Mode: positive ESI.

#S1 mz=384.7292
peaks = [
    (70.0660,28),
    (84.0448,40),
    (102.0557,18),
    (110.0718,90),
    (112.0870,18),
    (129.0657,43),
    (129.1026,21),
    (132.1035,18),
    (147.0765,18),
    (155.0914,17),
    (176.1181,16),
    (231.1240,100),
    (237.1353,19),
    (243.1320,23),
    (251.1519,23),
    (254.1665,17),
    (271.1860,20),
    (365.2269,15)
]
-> By mass alone: 147.0765 C5H11N2O3+, 129.0657 C5H9N2O2+, 112.0870 C5H10N3+, 84.0448 C4H6NO+. tR 60 s.

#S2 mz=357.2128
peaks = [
    (70.0662,9),
    (86.0974,18,"C5H12N+"),
    (130.0498,24,"C5H8NO3+"),
    (147.0766,60,"C5H11N2O3+"),
    (148.0596,9,"C5H10NO4+"),
    (183.1508,4),
    (185.1646,14,"C10H21N2O+"),
    (211.1424,3),
    (227.1026,11,"C10H15N2O4+"),
    (244.1289,100,"C10H18N3O4+"),
    (245.1329,9),
    (247.1285,9,"C10H19N2O5+"),
    (357.2115,4,"precursor")
]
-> [M+H]+ of C16H28N4O5; a weak lead is Ile-Pro-Gln, CCC(C)C(N)C(=O)N1CCCC1C(=O)NC(CCC(N)=O)C(=O)O or something close to it. Confidence 0.53. tR 39 s.
Chance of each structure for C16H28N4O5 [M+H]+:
  Ile-Pro-Gln, CCC(C)C(N)C(=O)N1CCCC1C(=O)NC(CCC(N)=O)C(=O)O: 38%
  Leu-Pro-Gln, CC(C)CC(N)C(=O)N1CCCC1C(=O)NC(CCC(N)=O)C(=O)O: 20%
  something else: 42%

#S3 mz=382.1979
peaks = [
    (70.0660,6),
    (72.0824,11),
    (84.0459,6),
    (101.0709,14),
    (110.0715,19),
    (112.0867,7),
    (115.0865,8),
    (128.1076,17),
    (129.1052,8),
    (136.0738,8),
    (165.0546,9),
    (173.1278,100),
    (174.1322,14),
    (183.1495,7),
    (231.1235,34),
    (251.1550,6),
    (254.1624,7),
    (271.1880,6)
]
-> By mass alone: 115.0865 C5H11N2O+, 112.0867 C5H10N3+, 110.0715 C5H8N3+, 101.0709 C4H9N2O+. tR 66 s.

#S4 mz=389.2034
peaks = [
    (84.0451,44,"C4H6NO+"),
    (86.0969,7,"C5H12N+"),
    (102.0553,31,"C4H8NO2+"),
    (129.0655,100,"C5H9N2O2+"),
    (132.1019,32,"C6H14NO2+"),
    (147.0769,22,"C5H11N2O3+"),
    (167.0805,17,"C8H11N2O2+"),
    (178.0500,7,"C9H8NO3+"),
    (195.0760,22,"C9H11N2O3+"),
    (197.1275,41,"C10H17N2O2+"),
    (212.1028,32,"C9H14N3O3+"),
    (223.0700,10),
    (230.1120,6),
    (240.0970,29,"C10H14N3O4+"),
    (241.0811,10,"C10H13N2O5+"),
    (242.1502,32,"C11H20N3O3+"),
    (243.1339,52,"C11H19N2O4+"),
    (258.1069,9)
]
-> [M+H]+ of C16H28N4O7; a weak lead is Glu-Gln-Leu, CC(C)CC(NC(=O)C(CCC(N)=O)NC(=O)C(N)CCC(=O)O)C(=O)O or something close to it. Likely class: Carboxylic acids and derivatives. Confidence 0.51. tR 58 s.
Chance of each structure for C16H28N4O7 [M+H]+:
  Glu-Gln-Leu, CC(C)CC(NC(=O)C(CCC(N)=O)NC(=O)C(N)CCC(=O)O)C(=O)O: 24%
  Glu-Gln-Ile, CCC(C)C(NC(=O)C(CCC(N)=O)NC(=O)C(N)CCC(=O)O)C(=O)O: 6%
  Gln-Glu-Leu, CC(C)CC(NC(=O)C(CCC(=O)O)NC(=O)C(N)CCC(N)=O)C(=O)O: 3%
  something else: 67%

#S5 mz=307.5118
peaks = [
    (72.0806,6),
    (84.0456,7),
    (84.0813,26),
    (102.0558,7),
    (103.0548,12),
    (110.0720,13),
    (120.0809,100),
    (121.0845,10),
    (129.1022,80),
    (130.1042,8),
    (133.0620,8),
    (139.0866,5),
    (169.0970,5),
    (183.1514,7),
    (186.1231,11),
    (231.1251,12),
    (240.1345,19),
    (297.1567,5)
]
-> By mass alone: 72.0806 C4H10N+. tR 61 s.

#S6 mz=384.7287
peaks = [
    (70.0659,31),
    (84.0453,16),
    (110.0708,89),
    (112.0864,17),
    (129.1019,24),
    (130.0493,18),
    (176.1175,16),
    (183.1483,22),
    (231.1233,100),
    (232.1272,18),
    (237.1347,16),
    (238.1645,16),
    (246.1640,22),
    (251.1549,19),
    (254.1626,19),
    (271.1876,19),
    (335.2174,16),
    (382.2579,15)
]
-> By mass alone: 110.0708 C5H8N3+. tR 27 s.

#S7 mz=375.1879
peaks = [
    (84.0450,65,"C4H6NO+"),
    (86.0975,21),
    (102.0549,49,"C4H8NO2+"),
    (132.1017,19,"C6H14NO2+"),
    (139.0497,32,"C6H7N2O2+"),
    (141.1023,39,"C7H13N2O+"),
    (155.1182,27,"C8H15N2O+"),
    (157.0607,34,"C6H9N2O3+"),
    (166.0860,62,"C9H12NO2+"),
    (181.0612,100,"C8H9N2O3+"),
    (183.1124,45,"C9H15N2O2+"),
    (187.1079,41,"C8H15N2O3+"),
    (199.0717,67,"C8H11N2O4+"),
    (209.0556,40),
    (212.0913,58,"C10H14NO4+"),
    (226.0825,48,"C9H12N3O4+"),
    (229.1176,30,"C10H17N2O4+"),
    (294.1448,88,"C14H20N3O4+ (loss of CH7NO3)")
]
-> [M+H]+ of C15H26N4O7; a weak lead is Glu-Asn-Leu, CC(C)CC(NC(=O)C(CC(N)=O)NC(=O)C(N)CCC(=O)O)C(=O)O or something close to it. Confidence 0.51. tR 51 s.
Chance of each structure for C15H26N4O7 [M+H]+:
  Glu-Asn-Leu, CC(C)CC(NC(=O)C(CC(N)=O)NC(=O)C(N)CCC(=O)O)C(=O)O: 21%
  Glu-Asn-Ile, CCC(C)C(NC(=O)C(CC(N)=O)NC(=O)C(N)CCC(=O)O)C(=O)O: 7%
  something else: 72%

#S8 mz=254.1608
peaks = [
    (98.0607,5,"C5H8NO+"),
    (125.0703,17,"C6H9N2O+"),
    (154.0746,3),
    (167.1178,24,"C9H15N2O+ (loss of C2H5N3O)"),
    (194.1284,4),
    (195.1126,100,"C10H15N2O2+ (loss of CH5N3)"),
    (196.1149,8),
    (254.1620,11,"precursor")
]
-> [M+H]+ of C11H19N5O2; a weak lead is Verpacamide A, NC(N)=NCCCC1NC(=O)C2CCCN2C1=O or something close to it. Likely class: Carboxylic acids and derivatives. Confidence 0.68. tR 25 s.
Chance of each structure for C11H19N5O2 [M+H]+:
  Verpacamide A, NC(N)=NCCCC1NC(=O)C2CCCN2C1=O: 68%
  something else: 32%

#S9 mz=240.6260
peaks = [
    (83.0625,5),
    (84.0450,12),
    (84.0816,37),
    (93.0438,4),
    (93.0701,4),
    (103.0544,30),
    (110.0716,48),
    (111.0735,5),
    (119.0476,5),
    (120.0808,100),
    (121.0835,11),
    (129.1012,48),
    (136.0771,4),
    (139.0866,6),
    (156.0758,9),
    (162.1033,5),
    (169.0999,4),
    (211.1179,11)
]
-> No confident match or formula. tR 26 s.

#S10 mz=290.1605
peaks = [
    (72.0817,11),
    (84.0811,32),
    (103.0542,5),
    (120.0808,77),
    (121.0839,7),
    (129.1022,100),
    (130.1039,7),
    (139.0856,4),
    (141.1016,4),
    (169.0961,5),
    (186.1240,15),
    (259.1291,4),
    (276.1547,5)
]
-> By mass alone: 84.0811 C5H10N+. tR 58 s.

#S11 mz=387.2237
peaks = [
    (70.0658,31,"C4H8N+"),
    (84.0450,17,"C4H6NO+"),
    (110.0716,100,"C5H8N3+"),
    (112.0865,15,"C5H10N3+"),
    (129.1017,23),
    (173.1278,20,"C8H17N2O2+"),
    (183.1486,23,"C10H19N2O+"),
    (187.1076,45,"C8H15N2O3+"),
    (231.1232,89,"C11H19O5+"),
    (232.1272,17),
    (237.1338,15),
    (238.1647,20,"C10H24NO5+"),
    (246.1645,23),
    (251.1551,16),
    (254.1611,20),
    (271.1882,20),
    (335.2172,16),
    (365.2288,15)
]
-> C17H31N4O6+; most likely C17H30N4O6 as [M+H]+. No structure assigned. Confidence 0.89. tR 37 s.

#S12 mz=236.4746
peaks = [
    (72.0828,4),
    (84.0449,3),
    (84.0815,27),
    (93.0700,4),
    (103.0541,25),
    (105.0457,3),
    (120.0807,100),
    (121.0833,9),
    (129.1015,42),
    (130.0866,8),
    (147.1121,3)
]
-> Not annotated. tR 25 s.

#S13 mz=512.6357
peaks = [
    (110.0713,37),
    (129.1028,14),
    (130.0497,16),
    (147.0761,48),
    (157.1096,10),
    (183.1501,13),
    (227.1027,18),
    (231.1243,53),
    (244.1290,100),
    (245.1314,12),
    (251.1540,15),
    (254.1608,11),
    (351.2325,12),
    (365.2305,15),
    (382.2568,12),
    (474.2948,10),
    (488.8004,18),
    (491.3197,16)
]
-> By mass alone: 147.0761 C5H11N2O3+, 130.0497 C5H8NO3+, 110.0713 C5H8N3+. tR 27 s.

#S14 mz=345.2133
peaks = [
    (72.0818,30),
    (84.0815,5,"C5H10N+"),
    (86.0972,81,"C5H12N+"),
    (87.0556,5,"C3H7N2O+"),
    (87.0992,4),
    (116.0341,6,"C4H6NO3+"),
    (133.0607,100,"C4H9N2O3+"),
    (134.0613,4),
    (185.1647,94,"C10H21N2O+"),
    (186.1681,10),
    (213.1600,12,"C11H21N2O2+"),
    (229.1184,24,"C10H17N2O4+"),
    (230.1170,3),
    (246.1451,32,"C10H20N3O4+ (loss of C5H9NO)")
]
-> C15H29N4O5+; most likely C15H28N4O5 as [M+H]+. No structure assigned. Likely class: Polypeptides. Confidence 0.99. tR 30 s.
Chance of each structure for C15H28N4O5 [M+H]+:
  Val-Leu-Asn, CC(C)CC(NC(=O)C(N)C(C)C)C(=O)NC(CC(N)=O)C(=O)O: 21%
  Val-Ile-Asn, CCC(C)C(NC(=O)C(N)C(C)C)C(=O)NC(CC(N)=O)C(=O)O: 8%
  something else: 71%

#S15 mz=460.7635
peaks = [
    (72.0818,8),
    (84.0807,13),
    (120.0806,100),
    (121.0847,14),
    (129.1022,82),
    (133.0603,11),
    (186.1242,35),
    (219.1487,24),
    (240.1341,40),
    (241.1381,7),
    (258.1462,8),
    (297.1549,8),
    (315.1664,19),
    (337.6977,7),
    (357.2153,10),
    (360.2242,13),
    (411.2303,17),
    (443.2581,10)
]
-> By mass alone: 120.0806 C8H10N+, 84.0807 C5H10N+. tR 64 s.

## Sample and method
Source given for the study: food fermentation metagenome
MS platform: maXis
Study design: Untargeted metabolomics of a wide range of commercial cheeses from the Global FoodOmics project, extracted with ethanol. The design compares cheese types and styles, with blanks and standards as controls.
Preparation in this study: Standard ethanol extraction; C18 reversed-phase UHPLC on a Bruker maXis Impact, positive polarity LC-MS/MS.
Extract: ethanol
Method: C18 RP-UHPLC, positive, maXis Impact
Food category: Cheese_cow_soft_not_bloomy
Material: jack cheese
Title: GFOP - Food - Plate7 cheese
Keywords: Global FoodOmics Food cheese untargeted
